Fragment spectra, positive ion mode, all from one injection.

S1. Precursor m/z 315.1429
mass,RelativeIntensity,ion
99.0442,7.42,C5H7O2+
107.0856,7.37,C8H11+
109.0650,9.83,C7H9O+
111.0806,7.84,C7H11O+
125.0962,6.98,
153.0911,6.73,C9H13O2+ (loss of C4H11NaO5)
155.1067,7.62,C9H15O2+ (loss of C4H9NaO5)
253.1413,10.43,C12H22NaO4+ (loss of CH2O3)
269.1360,24.21,C12H22NaO5+ (loss of CH2O2)
315.1413,100.00,C13H24NaO7+ precursor
ID: A weak lead: MG 10:1;O3, C13H24O7, [M+Na]+. Another ion of the same compound would help confirm this. tR 145 s.

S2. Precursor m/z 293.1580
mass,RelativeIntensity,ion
67.0546,19.49,C5H7+
95.0856,7.54,C7H11+ (loss of C6H14O7)
109.1013,62.89,C8H13+ (loss of C5H12O7)
119.0856,9.01,C9H11+ (loss of C4H14O7)
123.0805,7.62,
153.0911,14.05,C9H13O2+ (loss of C4H12O5)
155.1068,38.21,C9H15O2+ (loss of C4H10O5)
173.1174,100.00,C9H17O3+ (loss of C4H8O4)
229.1432,7.90,C12H21O4+ (loss of CH2O2 + H2O)
275.1484,22.39,C13H23O6+ (loss of H2O)
ID: A weak lead: MG 10:1;O3, C13H24O7, [M+H]+. tR 145 s.

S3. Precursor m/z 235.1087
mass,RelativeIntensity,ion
105.0700,3.20,C8H9+ (loss of C4H6N2O3)
147.0917,11.89,C9H11N2+ (loss of C3H4O3)
161.1076,3.71,C10H13N2+ (loss of C2H2O3)
173.0713,2.83,
175.0755,2.86,
189.1028,12.65,C11H13N2O+ (loss of CH2O2)
191.0816,53.96,C10H11N2O2+ (loss of C2H4O)
217.0977,74.56,C12H13N2O2+ (loss of H2O)
218.1012,2.65,
235.1080,100.00,C12H15N2O3+ precursor
ID: Likely formula C12H14N2O3 ([M+H]+, ion C12H15N2O3+). tR 145 s.

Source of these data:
Organism or sample type: Homo sapiens
Mass spectrometer: Q Exactive
Extract: ethanol-water (9:1)
Clinical group: healthy
Method: C18 positive ESI, Q Exactive
Material: feces
Title: Amerindians UrbanizationGradient
